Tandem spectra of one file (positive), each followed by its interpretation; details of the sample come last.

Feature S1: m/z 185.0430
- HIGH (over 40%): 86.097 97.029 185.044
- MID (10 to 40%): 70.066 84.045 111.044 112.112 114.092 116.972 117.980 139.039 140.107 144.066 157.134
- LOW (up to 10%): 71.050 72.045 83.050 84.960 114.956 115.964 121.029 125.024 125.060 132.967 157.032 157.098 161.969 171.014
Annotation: Mass differences fit CH2O2 to 139.039. Small ions: 139.039 C7H7O3+, 125.024 C6H5O3+, 111.044 C6H7O2+, 97.029 C5H5O2+, 83.050 C5H7O+, 71.050 C4H7O+. Formula: undetermined. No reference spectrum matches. tR 82 s.

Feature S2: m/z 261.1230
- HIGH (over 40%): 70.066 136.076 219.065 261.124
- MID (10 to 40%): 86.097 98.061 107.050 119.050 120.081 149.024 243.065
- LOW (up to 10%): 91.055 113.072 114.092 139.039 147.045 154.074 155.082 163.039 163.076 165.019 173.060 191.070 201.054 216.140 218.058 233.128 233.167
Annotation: Composition C14H17N2O3+; not identified further. Class: Carboxylic acids and derivatives. Estimated probability 0.97. tR 85 s.
Assigned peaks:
261.124 precursor
201.054 C12H9O3+ loss of C2H8N2
191.070 C11H11O3+ loss of C3H6N2
173.060 C11H9O2+ loss of C3H8N2O
163.076 C10H11O2+ loss of C4H6N2O
163.039 C9H7O3+ loss of C5H10N2
155.082 C7H11N2O2+
149.024 C8H5O3+
147.045 C9H7O2+
139.039 C7H7O3+
136.076 C8H10NO+
120.081 C8H10N+
119.050 C8H7O+
114.092 C6H12NO+
113.072 C5H9N2O+
107.050 C7H7O+
98.061 C5H8NO+
91.055 C7H7+
86.097 C5H12N+
70.066 C4H8N+

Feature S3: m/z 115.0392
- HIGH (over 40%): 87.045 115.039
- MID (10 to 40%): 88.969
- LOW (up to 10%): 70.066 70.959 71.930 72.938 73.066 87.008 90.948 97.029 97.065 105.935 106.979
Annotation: C5H7O3+; most likely C5H6O3 as [M+H]+. No structure assigned. A better scan would help confirm this. Estimated probability 0.80. tR 87 s.
Assigned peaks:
115.039 precursor
87.045 C4H7O2+ loss of CO
87.008 C3H3O3+ loss of C2H4
Candidates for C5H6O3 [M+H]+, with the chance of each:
8% 4-hydroxy-2,3-dihydropyran-6-one, O=C1C=C(O)CCO1
4% 2,3-dihydro-1,4-dioxepin-5-one, O=C1C=COCCO1
4% CC1=C(O)C(=O)CO1
84% not listed

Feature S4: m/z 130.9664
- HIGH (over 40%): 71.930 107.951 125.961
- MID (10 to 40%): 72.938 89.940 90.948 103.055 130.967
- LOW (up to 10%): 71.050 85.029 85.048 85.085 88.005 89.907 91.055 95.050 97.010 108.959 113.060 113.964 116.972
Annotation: Likely inorganic or metal-containing ion. Estimated probability 0.80. tR 88 s.

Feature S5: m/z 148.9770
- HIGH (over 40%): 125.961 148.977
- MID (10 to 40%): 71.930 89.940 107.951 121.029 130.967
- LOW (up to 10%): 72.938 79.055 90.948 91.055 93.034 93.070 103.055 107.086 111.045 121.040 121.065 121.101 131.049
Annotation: Likely iron adduct ion: FeC2H7NO3+. Estimated probability 0.97. tR 88 s.

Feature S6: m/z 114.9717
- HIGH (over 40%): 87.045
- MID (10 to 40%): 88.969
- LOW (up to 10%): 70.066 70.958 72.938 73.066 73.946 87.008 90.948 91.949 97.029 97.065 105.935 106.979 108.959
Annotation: Likely inorganic or metal-containing ion. Estimated probability 0.80. tR 88 s.

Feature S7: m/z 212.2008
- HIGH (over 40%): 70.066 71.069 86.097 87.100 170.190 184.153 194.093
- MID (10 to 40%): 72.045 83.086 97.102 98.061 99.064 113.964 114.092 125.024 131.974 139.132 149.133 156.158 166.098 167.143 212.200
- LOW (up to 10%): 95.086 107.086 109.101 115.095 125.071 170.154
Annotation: C13H26NO+; most likely C13H25NO as [M+H]+. No structure assigned. Estimated probability 0.75. tR 89 s.
Assigned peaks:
212.200 precursor
170.190 C11H24N+ loss of C2H2O
170.154 C10H20NO+ loss of C3H6
167.143 C11H19O+ loss of C2H7N
149.133 C11H17+ loss of C2H9NO
114.092 C6H12NO+ loss of C7H14
109.101 C8H13+
107.086 C8H11+
98.061 C5H8NO+
97.102 C7H13+
95.086 C7H11+
86.097 C5H12N+
83.086 C6H11+
72.045 C3H6NO+
70.066 C4H8N+
Candidates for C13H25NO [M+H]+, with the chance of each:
30% N-undec-10-enylacetamide, C=CCCCCCCCCCNC(C)=O
70% not listed

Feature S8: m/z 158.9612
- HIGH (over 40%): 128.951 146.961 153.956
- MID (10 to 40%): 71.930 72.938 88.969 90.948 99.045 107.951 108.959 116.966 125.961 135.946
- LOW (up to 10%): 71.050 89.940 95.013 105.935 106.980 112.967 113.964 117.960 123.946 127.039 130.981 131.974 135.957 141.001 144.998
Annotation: Likely inorganic or metal-containing ion. Estimated probability 0.80. tR 90 s.

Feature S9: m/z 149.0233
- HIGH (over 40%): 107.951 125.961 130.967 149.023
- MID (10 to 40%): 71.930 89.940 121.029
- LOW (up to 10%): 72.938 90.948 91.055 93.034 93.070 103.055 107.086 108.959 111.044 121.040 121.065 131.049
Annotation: Likely inorganic or metal-containing ion. Estimated probability 0.80. tR 91 s.

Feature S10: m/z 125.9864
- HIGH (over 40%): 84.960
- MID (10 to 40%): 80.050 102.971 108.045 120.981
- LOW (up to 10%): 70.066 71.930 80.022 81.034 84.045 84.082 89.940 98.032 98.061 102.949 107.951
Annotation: Likely calcium adduct ion: CaC3H4NO2+. Estimated probability 0.65. tR 92 s.

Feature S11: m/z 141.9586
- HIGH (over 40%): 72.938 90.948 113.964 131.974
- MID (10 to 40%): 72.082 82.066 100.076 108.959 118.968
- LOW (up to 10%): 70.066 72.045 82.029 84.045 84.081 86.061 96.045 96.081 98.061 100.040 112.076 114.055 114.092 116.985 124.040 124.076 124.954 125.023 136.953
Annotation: Likely inorganic or metal-containing ion. Estimated probability 0.80. tR 93 s.

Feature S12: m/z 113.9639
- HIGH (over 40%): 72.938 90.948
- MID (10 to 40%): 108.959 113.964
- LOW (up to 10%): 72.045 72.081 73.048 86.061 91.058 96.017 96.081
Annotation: Likely iron adduct ion: FeC2H4NO+. Estimated probability 0.97. tR 93 s.

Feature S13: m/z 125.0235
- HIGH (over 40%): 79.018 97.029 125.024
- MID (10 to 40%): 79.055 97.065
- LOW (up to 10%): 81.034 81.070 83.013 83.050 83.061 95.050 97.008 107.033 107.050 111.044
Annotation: C6H5O3+; most likely C6H4O3 as [M+H]+. No structure assigned. Estimated probability 0.72. tR 95 s.
Assigned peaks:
125.024 precursor
97.029 C5H5O2+ loss of CO
79.018 C5H3O+ loss of CH2O2
Candidates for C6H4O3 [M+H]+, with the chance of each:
12% 2,5-Furandicarboxaldehyde, O=Cc1ccc(C=O)o1
4% 6-oxopyran-3-carbaldehyde, O=Cc1ccc(=O)oc1
4% 2-(5-oxofuran-2-ylidene)acetaldehyde, O=CC=C1C=CC(=O)O1
3% 7,8-dioxabicyclo[4.2.0]octa-1,3,5-trien-2-ol, Oc1cccc2ooc12
77% not listed

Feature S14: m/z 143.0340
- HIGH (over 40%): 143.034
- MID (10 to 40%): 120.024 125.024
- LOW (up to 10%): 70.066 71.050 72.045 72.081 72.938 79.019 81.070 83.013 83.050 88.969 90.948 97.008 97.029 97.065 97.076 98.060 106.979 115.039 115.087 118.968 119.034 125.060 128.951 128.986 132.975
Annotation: Composition C6H7O4+; not identified further. tR 95 s.

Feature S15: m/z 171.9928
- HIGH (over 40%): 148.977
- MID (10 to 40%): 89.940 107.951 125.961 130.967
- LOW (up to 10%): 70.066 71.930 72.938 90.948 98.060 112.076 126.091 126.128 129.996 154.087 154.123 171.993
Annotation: Likely inorganic or metal-containing ion. Estimated probability 0.80. tR 96 s.

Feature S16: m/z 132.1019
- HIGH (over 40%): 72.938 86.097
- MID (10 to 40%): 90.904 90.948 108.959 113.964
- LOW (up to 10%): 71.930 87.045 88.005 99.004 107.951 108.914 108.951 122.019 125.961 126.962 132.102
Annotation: Tentatively Leucine, CC(C)CC(N)C(=O)O or a related isomer (C6H13NO2, [M+H]+). Some main peaks are unassigned, so the spectrum may be mixed. tR 96 s.

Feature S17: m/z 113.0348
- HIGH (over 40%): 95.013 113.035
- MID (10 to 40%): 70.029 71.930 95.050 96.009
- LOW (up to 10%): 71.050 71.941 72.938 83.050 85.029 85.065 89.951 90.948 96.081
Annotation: Composition C4H5N2O2+; not identified further. tR 97 s.

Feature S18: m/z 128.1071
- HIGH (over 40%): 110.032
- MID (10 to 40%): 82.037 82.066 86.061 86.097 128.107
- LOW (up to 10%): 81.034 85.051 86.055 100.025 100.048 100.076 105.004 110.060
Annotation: Tentative composition C7H14NO+. tR 97 s.

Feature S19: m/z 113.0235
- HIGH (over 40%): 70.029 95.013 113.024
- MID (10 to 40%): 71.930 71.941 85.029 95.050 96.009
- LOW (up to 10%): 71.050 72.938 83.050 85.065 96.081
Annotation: [M+H]+ of C5H4O3, probably 2-Furoic acid, O=C(O)c1ccco1. tR 98 s.

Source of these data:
Acquired on: Q Exactive
Study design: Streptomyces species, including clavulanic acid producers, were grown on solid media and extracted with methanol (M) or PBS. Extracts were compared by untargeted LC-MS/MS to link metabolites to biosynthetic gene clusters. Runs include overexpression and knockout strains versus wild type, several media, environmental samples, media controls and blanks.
Sample: run type: blank
Study: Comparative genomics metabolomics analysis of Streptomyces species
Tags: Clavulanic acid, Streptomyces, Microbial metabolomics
